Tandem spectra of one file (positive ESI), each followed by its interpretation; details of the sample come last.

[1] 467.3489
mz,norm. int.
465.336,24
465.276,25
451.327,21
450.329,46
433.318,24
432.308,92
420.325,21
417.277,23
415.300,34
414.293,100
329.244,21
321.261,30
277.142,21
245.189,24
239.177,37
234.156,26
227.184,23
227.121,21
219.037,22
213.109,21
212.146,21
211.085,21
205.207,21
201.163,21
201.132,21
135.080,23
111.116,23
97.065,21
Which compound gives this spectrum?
The ion is C26H47N2O5+. Class: Steroids and steroid derivatives. A better scan would help confirm this. Eluted at 286 s.
Assigned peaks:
- m/z 97.065 C6H9O+
- m/z 111.116 C8H15+
- m/z 135.080 C9H11O+
- m/z 201.163 C15H21+
- m/z 211.085 C13H11N2O+
- m/z 245.189 C17H25O+
- m/z 329.244 C17H33N2O4+ (C9H14O lost)
- m/z 415.300 C25H39N2O3+ (CH8O2 lost)
- m/z 432.308 C26H42NO4+ (H2O + NH3 lost)

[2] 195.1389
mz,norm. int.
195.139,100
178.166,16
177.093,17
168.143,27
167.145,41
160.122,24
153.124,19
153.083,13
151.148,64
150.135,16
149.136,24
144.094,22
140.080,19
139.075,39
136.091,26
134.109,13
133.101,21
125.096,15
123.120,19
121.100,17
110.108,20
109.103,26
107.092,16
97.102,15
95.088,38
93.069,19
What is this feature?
Tentative composition C12H19O2+. Eluted at 292 s.

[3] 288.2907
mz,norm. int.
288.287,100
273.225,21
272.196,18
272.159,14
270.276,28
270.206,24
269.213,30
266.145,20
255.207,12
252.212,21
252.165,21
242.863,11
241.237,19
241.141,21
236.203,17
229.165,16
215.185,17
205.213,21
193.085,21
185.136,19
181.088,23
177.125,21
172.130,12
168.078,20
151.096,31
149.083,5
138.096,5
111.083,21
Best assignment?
Tentative composition C17H38NO2+. A better scan would help confirm this. Much of the strong signal is not assigned to this ion. Eluted at 298 s.

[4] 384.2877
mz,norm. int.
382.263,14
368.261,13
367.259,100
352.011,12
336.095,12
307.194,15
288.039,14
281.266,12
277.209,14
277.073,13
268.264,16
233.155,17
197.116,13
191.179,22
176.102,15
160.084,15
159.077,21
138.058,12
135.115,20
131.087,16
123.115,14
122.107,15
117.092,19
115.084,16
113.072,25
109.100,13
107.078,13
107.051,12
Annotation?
Tentatively the lipid FA 14:1 amide of citrulline (C20H37N3O4, [M+H]+). A better scan would help confirm this. Eluted at 314 s.
Assigned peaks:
- m/z 107.051 C7H7O+
- m/z 109.100 C8H13+
- m/z 113.072 C5H9N2O+
- m/z 117.092 C6H13O2+
- m/z 123.115 C9H15+
- m/z 131.087 C10H11+
- m/z 159.077 C6H11N2O3+
- m/z 176.102 C6H14N3O3+
- m/z 191.179 C14H23+ (C6H15N3O4 lost)
- m/z 268.264 C17H34NO+ (C3H4N2O3 lost)
- m/z 277.209 C13H29N2O4+ (C7H9N lost)
- m/z 367.259 C20H35N2O4+ (NH3 lost)

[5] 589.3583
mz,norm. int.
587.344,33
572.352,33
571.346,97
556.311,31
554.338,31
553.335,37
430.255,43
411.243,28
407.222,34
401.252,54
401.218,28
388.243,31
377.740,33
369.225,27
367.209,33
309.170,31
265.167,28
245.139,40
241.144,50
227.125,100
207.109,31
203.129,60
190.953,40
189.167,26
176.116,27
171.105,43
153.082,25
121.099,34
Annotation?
Mass differences fit H2O to 571.346, 2 H2O to 553.335. Ranked ion formulas (unconfirmed): C31H49N4O7+, score 0.19. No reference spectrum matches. Eluted at 320 s.

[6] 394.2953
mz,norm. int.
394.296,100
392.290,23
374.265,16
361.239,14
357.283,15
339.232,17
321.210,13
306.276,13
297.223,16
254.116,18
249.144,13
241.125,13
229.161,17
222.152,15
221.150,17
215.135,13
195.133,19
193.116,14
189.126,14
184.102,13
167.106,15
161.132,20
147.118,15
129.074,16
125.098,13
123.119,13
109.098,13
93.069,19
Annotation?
Tentative composition C21H41NNaO4+. Another ion of the same compound would help confirm this. Eluted at 321 s.

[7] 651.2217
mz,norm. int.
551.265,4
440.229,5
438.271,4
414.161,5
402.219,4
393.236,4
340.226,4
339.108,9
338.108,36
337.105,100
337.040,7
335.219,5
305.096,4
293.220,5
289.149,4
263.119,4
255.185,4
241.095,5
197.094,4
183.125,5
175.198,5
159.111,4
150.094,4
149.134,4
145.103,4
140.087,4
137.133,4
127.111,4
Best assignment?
[2M+Na]+ of C18H18O5, probably Diethylene glycol dibenzoate, O=C(OCCOCCOC(=O)c1ccccc1)c1ccccc1. Another ion of the same compound would help confirm this. Eluted at 327 s.
Assigned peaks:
- m/z 145.103 C11H13+
- m/z 149.134 C11H17+
- m/z 241.095 C8H17O8+

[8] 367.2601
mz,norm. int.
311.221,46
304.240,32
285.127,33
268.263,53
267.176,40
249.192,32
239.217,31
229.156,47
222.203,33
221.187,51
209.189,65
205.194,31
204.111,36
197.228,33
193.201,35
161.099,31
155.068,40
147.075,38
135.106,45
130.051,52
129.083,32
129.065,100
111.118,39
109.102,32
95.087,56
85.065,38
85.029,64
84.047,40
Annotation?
Low-mass fragments fit 147.075 C5H11N2O3+, 111.118 C8H15+, 95.087 C7H11+, 85.029 C4H5O2+. Ranked ion formulas (unconfirmed): C20H35N2O4+, score 0.29. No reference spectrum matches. Eluted at 329 s.

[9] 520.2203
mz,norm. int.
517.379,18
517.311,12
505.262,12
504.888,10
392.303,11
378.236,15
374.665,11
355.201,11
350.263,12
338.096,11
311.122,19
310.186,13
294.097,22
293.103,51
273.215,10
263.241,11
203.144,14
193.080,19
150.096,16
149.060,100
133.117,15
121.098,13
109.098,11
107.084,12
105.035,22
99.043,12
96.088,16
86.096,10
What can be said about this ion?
Low-mass fragments fit 86.096 C5H12N+. No confident formula. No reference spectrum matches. Eluted at 333 s.

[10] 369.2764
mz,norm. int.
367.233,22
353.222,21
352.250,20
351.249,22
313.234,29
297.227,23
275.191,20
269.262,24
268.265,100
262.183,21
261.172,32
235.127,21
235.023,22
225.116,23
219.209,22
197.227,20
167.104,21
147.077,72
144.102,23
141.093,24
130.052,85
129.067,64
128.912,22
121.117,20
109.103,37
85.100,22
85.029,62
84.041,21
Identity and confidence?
Likely formula C20H36N2O4 ([M+H]+, ion C20H37N2O4+). A better scan would help confirm this. Eluted at 336 s.
Assigned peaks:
- m/z 85.029 C4H5O2+
- m/z 85.100 C6H13+
- m/z 109.103 C8H13+
- m/z 129.067 C5H9N2O2+
- m/z 130.052 C5H8NO3+
- m/z 144.102 C7H14NO2+
- m/z 147.077 C5H11N2O3+
- m/z 167.104 C5H15N2O4+
- m/z 197.227 C14H29+ (C6H8N2O4 lost)
- m/z 268.265 C17H34NO+ (C3H3NO3 lost)
- m/z 352.250 C20H34NO4+ (NH3 lost)

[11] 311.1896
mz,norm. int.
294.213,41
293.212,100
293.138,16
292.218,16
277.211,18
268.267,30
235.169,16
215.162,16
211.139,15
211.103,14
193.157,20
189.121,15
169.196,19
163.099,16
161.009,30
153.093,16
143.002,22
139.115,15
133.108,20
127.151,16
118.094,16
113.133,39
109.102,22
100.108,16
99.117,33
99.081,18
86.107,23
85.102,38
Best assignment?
Low-mass fragments fit 169.196 C12H25+, 113.133 C8H17+, 99.117 C7H15+, 85.102 C6H13+. No confident formula. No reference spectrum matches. Eluted at 339 s.

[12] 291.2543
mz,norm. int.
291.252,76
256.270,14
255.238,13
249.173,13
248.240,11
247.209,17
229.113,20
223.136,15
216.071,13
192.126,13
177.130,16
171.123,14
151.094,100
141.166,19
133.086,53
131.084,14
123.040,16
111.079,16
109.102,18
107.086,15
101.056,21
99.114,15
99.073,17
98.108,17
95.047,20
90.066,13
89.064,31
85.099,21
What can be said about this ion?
Tentative composition C16H35O4+. Much of the strong signal is not assigned to this ion. Eluted at 340 s.

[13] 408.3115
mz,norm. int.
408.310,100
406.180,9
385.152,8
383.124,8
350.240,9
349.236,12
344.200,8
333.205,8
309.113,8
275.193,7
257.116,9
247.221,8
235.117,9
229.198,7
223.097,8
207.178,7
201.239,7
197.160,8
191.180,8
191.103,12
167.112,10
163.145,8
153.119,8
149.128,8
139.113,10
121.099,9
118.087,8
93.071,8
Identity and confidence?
Tentative composition C24H42NO4+. A better scan would help confirm this. Eluted at 340 s.

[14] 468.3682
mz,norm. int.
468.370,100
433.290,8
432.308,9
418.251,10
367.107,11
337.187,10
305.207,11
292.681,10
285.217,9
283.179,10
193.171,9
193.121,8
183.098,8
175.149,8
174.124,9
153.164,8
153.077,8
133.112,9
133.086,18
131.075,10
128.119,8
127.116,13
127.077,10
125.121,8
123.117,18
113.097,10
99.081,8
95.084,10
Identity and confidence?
Tentative composition C27H50NO5+. Eluted at 341 s.

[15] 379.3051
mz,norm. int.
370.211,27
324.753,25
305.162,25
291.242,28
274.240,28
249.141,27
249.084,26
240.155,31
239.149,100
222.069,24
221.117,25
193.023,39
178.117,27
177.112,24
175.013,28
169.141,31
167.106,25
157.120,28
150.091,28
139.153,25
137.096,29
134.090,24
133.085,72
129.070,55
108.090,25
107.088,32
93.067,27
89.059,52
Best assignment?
Low-mass fragments fit 89.059 C4H9O2+. No confident formula. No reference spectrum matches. Eluted at 345 s.

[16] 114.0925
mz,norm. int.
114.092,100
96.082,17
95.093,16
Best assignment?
Likely formula C6H11NO ([M+H]+, ion C6H12NO+). A better scan would help confirm this. Eluted at 346 s.
Assigned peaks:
- m/z 96.082 C6H10N+ (H2O lost)
- m/z 114.092 C6H12NO+ precursor

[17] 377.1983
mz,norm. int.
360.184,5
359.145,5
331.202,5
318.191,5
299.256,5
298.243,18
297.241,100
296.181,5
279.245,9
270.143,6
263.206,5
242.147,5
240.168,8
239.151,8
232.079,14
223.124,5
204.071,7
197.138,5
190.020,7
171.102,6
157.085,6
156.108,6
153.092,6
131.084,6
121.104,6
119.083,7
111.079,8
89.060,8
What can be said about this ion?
Likely formula C16H34O6S ([M+Na]+, ion C16H34NaO6S+). A better scan would help confirm this. Eluted at 347 s.
Ranked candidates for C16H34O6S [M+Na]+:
- 2-(2-dodecoxyethoxy)ethyl hydrogen sulfate, CCCCCCCCCCCCOCCOCCOS(=O)(=O)O, p=0.33
- not listed, p=0.67
Assigned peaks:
- m/z 89.060 C4H9O2+
- m/z 153.092 C9H13O2+
- m/z 171.102 C9H15O3+
- m/z 197.138 C12H21S+ (C4H13NaO6 lost)
- m/z 239.151 C10H23O6+ (C6H11NaS lost)
- m/z 263.206 C14H31O2S+ (C2H3NaO4 lost)
- m/z 297.241 C16H34NaO3+ (SO3 lost)

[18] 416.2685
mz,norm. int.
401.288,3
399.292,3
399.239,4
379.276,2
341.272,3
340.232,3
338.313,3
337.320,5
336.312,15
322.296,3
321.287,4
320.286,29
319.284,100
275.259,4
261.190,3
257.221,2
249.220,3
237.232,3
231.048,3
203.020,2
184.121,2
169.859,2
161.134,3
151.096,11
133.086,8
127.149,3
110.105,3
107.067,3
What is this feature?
[M+NH4]+ of C18H38O7S; a weak lead is 2-[2-(2-dodecoxyethoxy)ethoxy]ethyl hydrogen sulfate, CCCCCCCCCCCCOCCOCCOCCOS(=O)(=O)O or something close to it. Eluted at 355 s.
Ranked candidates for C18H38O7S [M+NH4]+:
- 2-[2-(2-dodecoxyethoxy)ethoxy]ethyl hydrogen sulfate, CCCCCCCCCCCCOCCOCCOCCOS(=O)(=O)O, p=0.60
- not listed, p=0.40
Assigned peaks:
- m/z 133.086 C6H13O3+
- m/z 151.096 C6H15O4+
- m/z 319.284 C18H39O4+ (H3NO3S lost)
- m/z 399.239 C18H39O7S+ (NH3 lost)

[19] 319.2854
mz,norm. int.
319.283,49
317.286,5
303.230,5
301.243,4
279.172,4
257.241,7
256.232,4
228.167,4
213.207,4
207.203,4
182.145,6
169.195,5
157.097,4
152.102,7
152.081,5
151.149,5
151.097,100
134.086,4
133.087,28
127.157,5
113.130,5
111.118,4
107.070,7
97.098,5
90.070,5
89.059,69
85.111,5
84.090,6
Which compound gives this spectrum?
Likely formula C18H38O4 ([M+H]+, ion C18H39O4+). Class: Organooxygen compounds. Eluted at 356 s.
Ranked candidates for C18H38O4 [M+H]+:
- Triethylene Glycol Monododecyl Ether, CCCCCCCCCCCCOCCOCCOCCO, p=0.30
- not listed, p=0.70
Assigned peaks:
- m/z 107.070 C4H11O3+
- m/z 111.118 C8H15+
- m/z 151.097 C6H15O4+ (C12H24 lost)
- m/z 151.149 C11H19+ (C7H20O4 lost)
- m/z 169.195 C12H25+ (C6H14O4 lost)
- m/z 319.283 C18H39O4+ precursor

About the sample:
Organism or sample type: Homo sapiens
Acquired on: maXis
Clinical group: healthy
Time: Week 11
Material: skin swab, armpit
Method: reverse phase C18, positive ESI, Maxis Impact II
Data set: Lululemon clothes study
